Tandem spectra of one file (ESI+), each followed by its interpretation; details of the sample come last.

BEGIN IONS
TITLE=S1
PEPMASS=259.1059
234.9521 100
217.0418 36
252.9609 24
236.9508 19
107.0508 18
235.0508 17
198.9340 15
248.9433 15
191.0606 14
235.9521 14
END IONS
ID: Small ions: 107.0508 C7H7O+. Retention 1.9 min.

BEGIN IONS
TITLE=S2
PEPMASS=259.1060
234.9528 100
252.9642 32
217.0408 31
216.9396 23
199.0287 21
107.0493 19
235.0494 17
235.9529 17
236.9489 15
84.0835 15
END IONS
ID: No confident match or formula. Retention 1.9 min.

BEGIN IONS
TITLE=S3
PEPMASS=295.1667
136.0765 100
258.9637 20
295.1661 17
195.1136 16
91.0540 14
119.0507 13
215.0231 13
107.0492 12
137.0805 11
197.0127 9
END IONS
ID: [M+H]+ of C15H22N2O4; a weak lead is H-Tyr-Leu-OH, CC(C)CC(NC(=O)C(N)Cc1ccc(O)cc1)C(=O)O or something close to it. Likely class: Carboxylic acids and derivatives. Retention 1.9 min.
Assigned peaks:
- 295.1661: C15H23N2O4+ precursor
- 195.1136: C10H15N2O2+
- 136.0765: C8H10NO+
- 119.0507: C8H7O+
- 107.0492: C7H7O+
- 91.0540: C7H7+

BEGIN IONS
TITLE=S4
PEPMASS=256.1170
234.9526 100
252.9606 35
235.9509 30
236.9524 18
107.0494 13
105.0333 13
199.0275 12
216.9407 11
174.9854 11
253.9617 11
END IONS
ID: Unassigned. Retention 2.0 min.

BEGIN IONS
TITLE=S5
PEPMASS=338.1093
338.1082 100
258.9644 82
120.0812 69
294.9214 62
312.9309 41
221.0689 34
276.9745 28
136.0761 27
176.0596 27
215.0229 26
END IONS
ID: Small ions: 120.0812 C8H10N+. Possible markers: 120.0812 (phenylalanine immonium). Retention 2.0 min.

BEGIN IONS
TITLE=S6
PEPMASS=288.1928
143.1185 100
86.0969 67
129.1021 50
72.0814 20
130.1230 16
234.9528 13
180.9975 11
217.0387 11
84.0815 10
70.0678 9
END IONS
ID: C13H26N3O4+; most likely C13H25N3O4 as [M+H]+. No structure assigned. Retention 2.1 min.
Chance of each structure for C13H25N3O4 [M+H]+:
- 22% Gly-Ile-Val, CCC(C)C(NC(=O)CN)C(=O)NC(C(=O)O)C(C)C
- 8% Gly-Leu-Val, CC(C)CC(NC(=O)CN)C(=O)NC(C(=O)O)C(C)C
- 7% Gly-Val-Ile, CCC(C)C(NC(=O)C(NC(=O)CN)C(C)C)C(=O)O
- 63% something else
Assigned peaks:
- 143.1185: C7H15N2O+
- 130.1230: C7H16NO+
- 129.1021: C6H13N2O+
- 86.0969: C5H12N+
- 84.0815: C5H10N+
- 72.0814: C4H10N+

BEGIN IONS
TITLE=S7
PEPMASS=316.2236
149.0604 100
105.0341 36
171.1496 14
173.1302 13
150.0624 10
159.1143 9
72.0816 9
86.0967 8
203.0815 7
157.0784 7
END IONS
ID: Ion formula probably C15H30N3O4+. Retention 2.1 min.
Chance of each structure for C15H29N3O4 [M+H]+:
- 37% CC(C)C(N)C(=O)NC(C(=O)NC(C(=O)O)C(C)C)C(C)C
- 63% something else
Assigned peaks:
- 173.1302: C8H17N2O2+
- 171.1496: C9H19N2O+
- 159.1143: C7H15N2O2+
- 149.0604: C9H9O2+
- 105.0341: C7H5O+
- 86.0967: C5H12N+
- 72.0816: C4H10N+

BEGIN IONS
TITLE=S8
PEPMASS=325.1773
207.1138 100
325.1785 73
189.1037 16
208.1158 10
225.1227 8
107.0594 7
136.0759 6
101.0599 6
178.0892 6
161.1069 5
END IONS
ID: Formula candidates: C16H25N2O5+ 0.29. Retention 2.1 min.

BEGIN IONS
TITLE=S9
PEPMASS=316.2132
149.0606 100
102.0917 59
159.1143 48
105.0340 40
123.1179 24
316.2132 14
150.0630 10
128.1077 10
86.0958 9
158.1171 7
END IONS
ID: C16H30NO5+; most likely C16H29NO5 as [M+H]+. No structure assigned. A better scan would help confirm this. Retention 2.3 min.
Chance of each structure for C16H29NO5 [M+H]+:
- 9% COC(=O)CCC(=O)OCCN1C(C)(C)CC(O)CC1(C)C
- 3% CC1(C)CC(OC(=O)CCCC(=O)O)CC(C)(C)N1CCO (in silico)
- 88% something else
Assigned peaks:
- 316.2132: C16H30NO5+ precursor
- 149.0606: C9H9O2+
- 128.1077: C7H14NO+
- 123.1179: C9H15+
- 105.0340: C7H5O+
- 102.0917: C5H12NO+
- 86.0958: C5H12N+

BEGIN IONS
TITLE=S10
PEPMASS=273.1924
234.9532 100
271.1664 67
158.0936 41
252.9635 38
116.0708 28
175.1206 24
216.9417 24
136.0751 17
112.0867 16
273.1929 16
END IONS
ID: C12H25N4O3+; most likely C12H24N4O3 as [M+H]+. No structure assigned. Much of the strong signal is not assigned to this ion. Retention 2.3 min.

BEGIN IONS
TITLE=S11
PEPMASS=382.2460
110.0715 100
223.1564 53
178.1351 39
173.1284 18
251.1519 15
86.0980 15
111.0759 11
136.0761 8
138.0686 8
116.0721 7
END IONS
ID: C18H32N5O4+; most likely C18H31N5O4 as [M+H]+. No structure assigned. Retention 2.4 min.
Chance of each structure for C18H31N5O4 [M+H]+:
- 9% CCC(C)C(NC(=O)C(NC(=O)C(N)Cc1cnc[nH]1)C(C)CC)C(=O)O
- 4% CC(C)CC(NC(=O)C(CC(C)C)NC(=O)C(N)Cc1cnc[nH]1)C(=O)O
- 3% CCC(C)C(NC(=O)C(N)Cc1cnc[nH]1)C(=O)NC(CC(C)C)C(=O)O
- 84% something else
Assigned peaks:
- 251.1519: C12H19N4O2+
- 223.1564: C11H19N4O+
- 178.1351: C10H16N3+
- 173.1284: C8H17N2O2+
- 136.0761: C8H10NO+
- 116.0721: C5H10NO2+
- 110.0715: C5H8N3+
- 86.0980: C5H12N+

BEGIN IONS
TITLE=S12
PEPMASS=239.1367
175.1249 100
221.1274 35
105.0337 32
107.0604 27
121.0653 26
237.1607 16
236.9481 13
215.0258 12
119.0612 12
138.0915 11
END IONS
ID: Losses from the precursor: H2O to 221.1274. Formula candidates: C10H18F3N2O+ 0.09. Retention 2.4 min.

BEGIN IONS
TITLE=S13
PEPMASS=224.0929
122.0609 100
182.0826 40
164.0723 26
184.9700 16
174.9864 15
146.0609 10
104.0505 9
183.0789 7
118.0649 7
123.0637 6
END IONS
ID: C11H14NO4+; most likely C11H13NO4 as [M+H]+. No structure assigned. Retention 2.4 min.
Assigned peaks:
- 182.0826: C9H12NO3+
- 164.0723: C9H10NO2+
- 146.0609: C9H8NO+
- 122.0609: C7H8NO+
- 118.0649: C8H8N+
- 104.0505: C7H6N+

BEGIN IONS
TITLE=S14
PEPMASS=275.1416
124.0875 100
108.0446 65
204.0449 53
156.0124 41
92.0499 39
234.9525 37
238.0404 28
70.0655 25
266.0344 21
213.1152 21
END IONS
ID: Small ions: 70.0655 C4H8N+. Possible markers: 70.0655 (proline immonium). Retention 2.6 min.

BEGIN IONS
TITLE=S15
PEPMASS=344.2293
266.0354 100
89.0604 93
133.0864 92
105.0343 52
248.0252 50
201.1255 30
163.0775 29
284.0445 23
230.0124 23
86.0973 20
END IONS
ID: Ion formula probably C14H34NO8+. Retention 2.6 min.

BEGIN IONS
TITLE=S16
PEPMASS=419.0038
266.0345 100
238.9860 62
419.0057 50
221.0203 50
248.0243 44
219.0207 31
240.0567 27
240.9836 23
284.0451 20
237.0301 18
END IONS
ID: Unknown. Retention 2.6 min.

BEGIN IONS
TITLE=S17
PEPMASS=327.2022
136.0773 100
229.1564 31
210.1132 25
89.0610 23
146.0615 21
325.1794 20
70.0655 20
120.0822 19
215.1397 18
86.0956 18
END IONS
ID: Small ions: 136.0773 C8H10NO+, 120.0822 C8H10N+, 89.0610 C4H9O2+, 70.0655 C4H8N+. Possible markers: 136.0773 (tyrosine immonium), 120.0822 (phenylalanine immonium), 89.0610 (polyethylene glycol unit). Retention 2.6 min.

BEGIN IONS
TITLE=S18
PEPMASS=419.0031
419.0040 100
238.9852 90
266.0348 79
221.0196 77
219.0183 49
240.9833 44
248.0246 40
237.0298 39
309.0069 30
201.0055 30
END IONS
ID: Not annotated. Retention 2.6 min.

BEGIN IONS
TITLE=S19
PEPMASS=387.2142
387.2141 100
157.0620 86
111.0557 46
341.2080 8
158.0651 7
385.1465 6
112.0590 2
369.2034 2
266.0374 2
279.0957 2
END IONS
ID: Ion formula probably C18H31N2O7+. Retention 2.7 min.
Assigned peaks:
- 387.2141: C18H31N2O7+ precursor
- 341.2080: C17H29N2O5+
- 157.0620: C6H9N2O3+
- 111.0557: C5H7N2O+

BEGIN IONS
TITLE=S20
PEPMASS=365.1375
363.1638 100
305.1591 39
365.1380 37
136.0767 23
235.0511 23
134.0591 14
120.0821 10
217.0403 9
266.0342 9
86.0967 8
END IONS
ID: Small ions: 120.0821 C8H10N+, 86.0967 C5H12N+. Retention 2.7 min.

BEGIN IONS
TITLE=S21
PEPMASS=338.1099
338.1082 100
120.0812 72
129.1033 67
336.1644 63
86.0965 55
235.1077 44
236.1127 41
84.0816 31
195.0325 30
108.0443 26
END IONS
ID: Small ions: 120.0812 C8H10N+, 86.0965 C5H12N+, 84.0816 C5H10N+. Possible markers: 120.0812 (phenylalanine immonium), 86.0965 (leucine or isoleucine immonium), 84.0816 (lysine or pipecolate immonium). Retention 2.7 min.

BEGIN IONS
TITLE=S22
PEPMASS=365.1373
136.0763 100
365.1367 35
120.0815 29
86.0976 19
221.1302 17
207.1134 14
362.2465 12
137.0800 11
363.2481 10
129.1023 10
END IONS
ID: Small ions: 120.0815 C8H10N+, 86.0976 C5H12N+. Possible markers: 120.0815 (phenylalanine immonium), 86.0976 (leucine or isoleucine immonium). Retention 2.7 min.

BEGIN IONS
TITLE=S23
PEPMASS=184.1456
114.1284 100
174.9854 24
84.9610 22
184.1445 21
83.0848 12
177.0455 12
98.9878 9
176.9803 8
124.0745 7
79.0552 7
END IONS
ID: C9H18N3O+; most likely C9H17N3O as [M+H]+. No structure assigned. A better scan would help confirm this. Retention 2.7 min.
Chance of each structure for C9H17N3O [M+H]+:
- 13% CCCCCC1C(=O)N=C(N)N1C (in silico)
- 87% something else
Assigned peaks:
- 184.1445: C9H18N3O+ precursor
- 114.1284: C7H16N+
- 83.0848: C6H11+
- 79.0552: C6H7+

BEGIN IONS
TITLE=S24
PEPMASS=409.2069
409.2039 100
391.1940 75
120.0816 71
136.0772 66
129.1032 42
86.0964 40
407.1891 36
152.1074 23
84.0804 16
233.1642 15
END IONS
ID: Small ions: 136.0772 C8H10NO+, 120.0816 C8H10N+, 86.0964 C5H12N+, 84.0804 C5H10N+. Possible markers: 136.0772 (tyrosine immonium), 120.0816 (phenylalanine immonium), 86.0964 (leucine or isoleucine immonium). Retention 2.8 min.

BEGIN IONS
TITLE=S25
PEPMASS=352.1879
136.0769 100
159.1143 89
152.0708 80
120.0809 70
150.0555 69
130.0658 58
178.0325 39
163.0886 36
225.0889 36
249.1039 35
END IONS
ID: C17H26N3O5+; most likely C17H25N3O5 as [M+H]+. No structure assigned. Retention 2.8 min.
Assigned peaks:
- 249.1039: C16H13N2O+
- 225.0889: C10H13N2O4+
- 163.0886: C9H11N2O+
- 159.1143: C7H15N2O2+
- 152.0708: C8H10NO2+
- 150.0555: C8H8NO2+
- 136.0769: C8H10NO+
- 130.0658: C9H8N+
- 120.0809: C8H10N+

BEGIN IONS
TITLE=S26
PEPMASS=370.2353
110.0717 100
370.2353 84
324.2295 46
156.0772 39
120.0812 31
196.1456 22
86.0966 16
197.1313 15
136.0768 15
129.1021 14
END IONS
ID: Losses from the precursor: CH2O2 to 324.2295. Formula candidates: C18H32N3O5+ 0.81. The first would be C18H31N3O5 as [M+H]+. If C18H32N3O5+: fragment formulas: 324.2295 C17H30N3O3+, 196.1456 C10H18N3O+, 156.0772 C6H10N3O2+, 136.0768 C8H10NO+, 129.1021 C6H13N2O+, 120.0812 C8H10N+, 110.0717 C5H8N3+, 86.0966 C5H12N+. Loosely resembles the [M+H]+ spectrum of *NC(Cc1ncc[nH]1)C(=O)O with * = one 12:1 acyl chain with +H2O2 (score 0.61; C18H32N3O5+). Retention 2.9 min.

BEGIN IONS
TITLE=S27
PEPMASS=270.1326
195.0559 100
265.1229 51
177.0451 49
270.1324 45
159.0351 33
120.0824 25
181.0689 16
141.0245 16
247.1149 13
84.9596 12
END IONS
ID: Small ions: 120.0824 C8H10N+. Possible markers: 120.0824 (phenylalanine immonium). Retention 2.9 min.

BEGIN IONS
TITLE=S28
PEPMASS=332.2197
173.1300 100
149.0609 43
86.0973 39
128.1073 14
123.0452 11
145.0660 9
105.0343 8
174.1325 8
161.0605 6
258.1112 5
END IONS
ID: C15H30N3O5+; most likely C15H29N3O5 as [M+H]+. No structure assigned. A better scan would help confirm this. Retention 2.9 min.
Chance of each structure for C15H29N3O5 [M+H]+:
- 12% Ser-Leu-Leu, CC(C)CC(NC(=O)C(CC(C)C)NC(=O)C(N)CO)C(=O)O
- 4% Ser-Ile-Leu, CCC(C)C(NC(=O)C(N)CO)C(=O)NC(CC(C)C)C(=O)O
- 3% Ser-Leu-Ile, CCC(C)C(NC(=O)C(CC(C)C)NC(=O)C(N)CO)C(=O)O
- 3% Ser-Ile-Ile, CCC(C)C(NC(=O)C(NC(=O)C(N)CO)C(C)CC)C(=O)O
- 78% something else
Assigned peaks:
- 173.1300: C8H17N2O2+
- 161.0605: C10H9O2+
- 149.0609: C9H9O2+
- 145.0660: C10H9O+
- 128.1073: C7H14NO+
- 123.0452: C7H7O2+
- 105.0343: C7H5O+
- 86.0973: C5H12N+

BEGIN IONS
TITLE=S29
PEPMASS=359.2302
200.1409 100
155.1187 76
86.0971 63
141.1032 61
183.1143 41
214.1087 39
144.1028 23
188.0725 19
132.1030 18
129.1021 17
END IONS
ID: [M+H]+ of C16H30N4O5; a weak lead is Asn-Ile-Leu, CCC(C)C(NC(=O)C(N)CC(N)=O)C(=O)NC(CC(C)C)C(=O)O or something close to it. Likely class: Polypeptides. Retention 2.9 min.
Assigned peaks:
- 214.1087: C10H16NO4+
- 200.1409: C9H18N3O2+
- 188.0725: C11H10NO2+
- 183.1143: C9H15N2O2+
- 155.1187: C8H15N2O+
- 144.1028: C7H14NO2+
- 141.1032: C7H13N2O+
- 132.1030: C6H14NO2+
- 129.1021: C6H13N2O+
- 86.0971: C5H12N+

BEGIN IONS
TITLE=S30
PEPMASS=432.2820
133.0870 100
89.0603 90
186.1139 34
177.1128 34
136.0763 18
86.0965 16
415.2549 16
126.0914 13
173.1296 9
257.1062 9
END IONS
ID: Composition C18H42NO10+; not identified further. Likely class: Organooxygen compounds. A better scan would help confirm this. Retention 3.0 min.
Assigned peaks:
- 415.2549: C18H39O10+
- 186.1139: C9H16NO3+
- 177.1128: C8H17O4+
- 133.0870: C6H13O3+
- 89.0603: C4H9O2+

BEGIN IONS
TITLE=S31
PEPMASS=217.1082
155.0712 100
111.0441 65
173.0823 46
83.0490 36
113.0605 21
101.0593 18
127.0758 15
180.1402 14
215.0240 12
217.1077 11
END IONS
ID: [M+H]+ of C10H16O5; a weak lead is Lactone G (AA-DEG), O=C1CCCCC(=O)OCCOCCO1 or something close to it. Retention 3.0 min.
Chance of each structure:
- 31% Lactone G (AA-DEG), O=C1CCCCC(=O)OCCOCCO1 as [M+H]+
- 21% bis(2-hydroxyethyl) hexanedioate, O=C(CCCCC(=O)OCCO)OCCO as [M+H-H2O]+
- 48% something else
Assigned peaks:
- 217.1077: C10H17O5+ precursor
- 173.0823: C8H13O4+
- 155.0712: C8H11O3+
- 127.0758: C7H11O2+
- 113.0605: C6H9O2+
- 111.0441: C6H7O2+
- 101.0593: C5H9O2+
- 83.0490: C5H7O+

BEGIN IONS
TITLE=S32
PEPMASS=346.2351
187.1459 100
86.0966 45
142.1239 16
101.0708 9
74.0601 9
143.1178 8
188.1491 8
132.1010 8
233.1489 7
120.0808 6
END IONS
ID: [M+H]+ of C16H31N3O5; a weak lead is Thr-Leu-Ile, CCC(C)C(NC(=O)C(CC(C)C)NC(=O)C(N)C(C)O)C(=O)O or something close to it. Likely class: Polypeptides. Retention 3.1 min.
Chance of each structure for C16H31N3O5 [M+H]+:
- 10% Thr-Ile-Leu, CCC(C)C(NC(=O)C(N)C(C)O)C(=O)NC(CC(C)C)C(=O)O
- 8% Thr-Ile-Ile, CCC(C)C(NC(=O)C(NC(=O)C(N)C(C)O)C(C)CC)C(=O)O
- 5% Thr-Leu-Ile, CCC(C)C(NC(=O)C(CC(C)C)NC(=O)C(N)C(C)O)C(=O)O
- 4% Thr-Leu-Leu, CC(C)CC(NC(=O)C(CC(C)C)NC(=O)C(N)C(C)O)C(=O)O
- 73% something else
Assigned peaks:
- 187.1459: C9H19N2O2+
- 143.1178: C7H15N2O+
- 142.1239: C8H16NO+
- 120.0808: C8H10N+
- 101.0708: C4H9N2O+
- 86.0966: C5H12N+
- 74.0601: C3H8NO+

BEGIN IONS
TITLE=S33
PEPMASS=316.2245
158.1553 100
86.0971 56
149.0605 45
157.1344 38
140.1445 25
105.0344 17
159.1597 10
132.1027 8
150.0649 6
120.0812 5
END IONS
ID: C15H30N3O4+; most likely C15H29N3O4 as [M+H]+. No structure assigned. A better scan would help confirm this. Retention 3.1 min.
Chance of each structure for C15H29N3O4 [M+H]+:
- 10% Ala-Leu-Leu, CC(C)CC(NC(=O)C(CC(C)C)NC(=O)C(C)N)C(=O)O
- 4% Ala-Leu-Ile, CCC(C)C(NC(=O)C(CC(C)C)NC(=O)C(C)N)C(=O)O
- 3% Ala-Ile-Ile, CCC(C)C(NC(=O)C(NC(=O)C(C)N)C(C)CC)C(=O)O
- 3% Ala-Ile-Leu, CCC(C)C(NC(=O)C(C)N)C(=O)NC(CC(C)C)C(=O)O
- 80% something else
Assigned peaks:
- 158.1553: C9H20NO+
- 157.1344: C8H17N2O+
- 149.0605: C9H9O2+
- 140.1445: C9H18N+
- 132.1027: C6H14NO2+
- 120.0812: C8H10N+
- 105.0344: C7H5O+
- 86.0971: C5H12N+

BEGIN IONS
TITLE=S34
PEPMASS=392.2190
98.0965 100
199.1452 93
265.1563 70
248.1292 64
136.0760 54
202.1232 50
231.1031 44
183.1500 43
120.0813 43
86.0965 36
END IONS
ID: Formula candidates: C20H30N3O5+ 0.54. The first would be C20H29N3O5 as [M+H]+. If C20H30N3O5+: main product ions: 265.1563 C14H21N2O3+, 248.1292 C14H18NO3+, 231.1031 C14H15O3+, 202.1232 C13H16NO+, 199.1452 C10H19N2O2+, 183.1500 C10H19N2O+, 136.0760 C8H10NO+, 120.0813 C8H10N+, 98.0965 C6H12N+, 86.0965 C5H12N+. Retention 3.1 min.

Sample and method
Source: Homo sapiens
Acquired on: impact
Sample metadata: material: feces; clinical group: healthy; extract: methanol-water (1:1); method: C18 reverse phase, positive ESI, Bruker Maxis Impact
Data set: SEED Grants - - Fecal
Keywords: GNPS, SEED Grants, Metabolomics, Fecal
Repository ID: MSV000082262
